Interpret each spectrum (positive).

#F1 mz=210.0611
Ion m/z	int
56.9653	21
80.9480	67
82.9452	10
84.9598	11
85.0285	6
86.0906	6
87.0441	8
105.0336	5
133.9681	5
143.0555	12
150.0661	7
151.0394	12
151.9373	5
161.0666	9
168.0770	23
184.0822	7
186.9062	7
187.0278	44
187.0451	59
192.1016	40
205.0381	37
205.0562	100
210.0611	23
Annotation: Ion formula probably C6H12NO7+. This spectrum alone may not be enough to confirm it. Some main peaks are unassigned, so the spectrum may be mixed. RT 0.9 min.

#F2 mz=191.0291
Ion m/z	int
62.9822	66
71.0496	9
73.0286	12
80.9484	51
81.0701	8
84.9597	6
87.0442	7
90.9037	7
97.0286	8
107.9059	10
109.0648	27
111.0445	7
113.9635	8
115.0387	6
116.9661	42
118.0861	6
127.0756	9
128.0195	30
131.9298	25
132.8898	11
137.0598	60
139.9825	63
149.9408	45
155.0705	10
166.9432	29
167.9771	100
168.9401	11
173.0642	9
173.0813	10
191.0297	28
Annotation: Likely inorganic or metal-containing ion. A better scan would help confirm this. Estimated probability 0.78. RT 0.9 min.

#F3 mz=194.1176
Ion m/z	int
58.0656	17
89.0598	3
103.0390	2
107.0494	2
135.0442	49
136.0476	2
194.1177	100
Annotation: Likely formula C11H16NO2 ([M]+, ion C11H16NO2+). Estimated probability 0.87. RT 0.9 min.
Peak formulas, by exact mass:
58.0656 = C3H8N+
107.0494 = C7H7O+ loss of C4H9NO
135.0442 = C8H7O2+ loss of C3H9N
194.1177 = C11H16NO2+ precursor
Possible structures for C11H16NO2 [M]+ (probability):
57% (4-carboxyphenyl)methyl-trimethylazanium, C[N+](C)(C)Cc1ccc(C(=O)O)cc1
6% (3-carboxyphenyl)methyl-trimethylazanium, C[N+](C)(C)Cc1cccc(C(=O)O)c1
37% other

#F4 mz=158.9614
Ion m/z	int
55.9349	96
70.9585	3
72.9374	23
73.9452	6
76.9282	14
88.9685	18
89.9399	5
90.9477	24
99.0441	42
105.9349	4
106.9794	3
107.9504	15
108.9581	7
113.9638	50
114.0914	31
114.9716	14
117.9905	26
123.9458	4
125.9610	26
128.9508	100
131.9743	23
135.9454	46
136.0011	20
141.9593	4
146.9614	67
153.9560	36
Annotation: Likely inorganic or metal-containing ion. Estimated probability 0.80. RT 0.9 min.

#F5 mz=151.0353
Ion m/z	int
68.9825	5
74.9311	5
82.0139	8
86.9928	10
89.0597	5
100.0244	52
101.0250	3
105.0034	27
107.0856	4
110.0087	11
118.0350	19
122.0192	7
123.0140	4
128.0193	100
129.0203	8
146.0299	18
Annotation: Likely magnesium adduct ion: MgC5H7N2O2+. Estimated probability 0.79. RT 0.9 min.

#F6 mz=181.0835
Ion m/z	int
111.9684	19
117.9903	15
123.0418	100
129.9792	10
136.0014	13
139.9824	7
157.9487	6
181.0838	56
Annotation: Ion formula probably C8H14NaO3+. Estimated probability 0.68. RT 1.0 min.
Peak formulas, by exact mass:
123.0418 = C5H8NaO2+ loss of C3H6O
181.0838 = C8H14NaO3+ precursor
Possible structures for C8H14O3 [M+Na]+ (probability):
30% 1-hydroxypropyl 2-methylbut-2-enoate, CC=C(C)C(=O)OC(O)CC
8% 1-hydroxypropyl 3-methylbut-2-enoate, CCC(O)OC(=O)C=C(C)C
4% 4-hydroxy-4-methylheptane-2,6-dione, CC(=O)CC(C)(O)CC(C)=O
58% other

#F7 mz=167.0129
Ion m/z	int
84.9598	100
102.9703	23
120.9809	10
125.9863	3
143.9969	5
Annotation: Likely inorganic or metal-containing ion. Estimated probability 0.80. RT 1.0 min.

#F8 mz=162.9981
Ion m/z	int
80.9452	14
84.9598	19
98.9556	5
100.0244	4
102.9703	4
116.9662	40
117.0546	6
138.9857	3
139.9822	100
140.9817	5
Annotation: Likely inorganic or metal-containing ion. A better scan would help confirm this. Estimated probability 0.78. RT 1.1 min.

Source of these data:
Source given for the study: environmental samples
Instrument: Q Exactive
Preparation in this study: C18 reversed-phase UHPLC on a Thermo Q Exactive, positive-mode data-dependent LC-MS/MS.
This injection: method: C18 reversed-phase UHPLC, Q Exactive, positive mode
Title: EMP 500 Metabolomics
